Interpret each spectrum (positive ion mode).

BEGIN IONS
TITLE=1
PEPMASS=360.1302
181.0508 10 C9H9O4+
164.0402 10
163.0389 100 C9H7O3+
145.0303 16
135.0422 5
END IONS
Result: Tentative composition C15H22NO9+. This ion alone may not settle the call. Eluted at 2.0 min.

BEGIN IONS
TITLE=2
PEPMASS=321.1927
178.0617 11
178.0370 5
177.0560 100 C10H9O3+
145.0279 31
117.0334 7 C8H5O+
END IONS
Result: Ion C16H25N4O3+, likely [M+H]+ of C16H24N4O3; structure open. Likely class: Cinnamic acids and derivatives. Eluted at 3.4 min.

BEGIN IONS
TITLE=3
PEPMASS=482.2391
482.2385 33 C24H36NO9+ (precursor)
322.1925 1
321.1898 20
320.1862 100 C18H26NO4+
287.0596 1
125.1164 2
124.1128 28
93.0708 3
END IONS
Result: Tentative composition C24H36NO9+. A better scan would help confirm this. Eluted at 3.6 min.

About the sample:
Source given for the study: food metagenome
MS platform: maXis
Material: Pepper_hot_chili_raw
Extract: ethanol-water (19:1)
Setting: solid material, frozen
Food category: food_source_plant
Method: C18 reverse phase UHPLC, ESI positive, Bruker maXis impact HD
Study: GFOP - Food - Beverage - Data set 1
Keywords: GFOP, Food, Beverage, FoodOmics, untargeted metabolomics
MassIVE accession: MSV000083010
